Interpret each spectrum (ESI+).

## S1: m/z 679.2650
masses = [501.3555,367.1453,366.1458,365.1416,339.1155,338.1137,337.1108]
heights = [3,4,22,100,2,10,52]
Ranked ion formulas (unconfirmed): C33H43O15+, score 0.24. RT 5.9 min.

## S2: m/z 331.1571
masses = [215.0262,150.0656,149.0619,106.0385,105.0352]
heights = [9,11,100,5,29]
Tentative composition C19H23O5+. This spectrum alone may not be enough to confirm it. Some main peaks are unassigned, so the spectrum may be mixed. RT 6.5 min.

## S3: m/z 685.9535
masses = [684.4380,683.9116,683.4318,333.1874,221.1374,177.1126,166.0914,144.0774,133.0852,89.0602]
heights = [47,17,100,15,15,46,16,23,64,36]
By mass alone: 89.0602 C4H9O2+. RT 7.1 min.

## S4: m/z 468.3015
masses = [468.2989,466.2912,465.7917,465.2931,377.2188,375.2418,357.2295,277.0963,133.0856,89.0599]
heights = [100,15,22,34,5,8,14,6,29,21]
By mass alone: 89.0599 C4H9O2+. RT 7.3 min.

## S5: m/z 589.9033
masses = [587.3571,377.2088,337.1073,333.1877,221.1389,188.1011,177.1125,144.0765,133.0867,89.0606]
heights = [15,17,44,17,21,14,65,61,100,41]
By mass alone: 89.0606 C4H9O2+. RT 7.8 min.

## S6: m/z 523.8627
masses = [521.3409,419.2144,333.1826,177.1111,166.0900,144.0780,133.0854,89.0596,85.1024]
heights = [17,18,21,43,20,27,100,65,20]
By mass alone: 89.0596 C4H9O2+, 85.1024 C6H13+. RT 7.9 min.

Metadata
Organism or sample type: Homo sapiens
Acquired on: maXis
Preparation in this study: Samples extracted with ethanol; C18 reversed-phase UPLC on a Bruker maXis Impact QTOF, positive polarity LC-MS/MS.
Material: feces
Method: C18 RP-UPLC maXis Impact positive mode
Clinical group: healthy late preterm infant
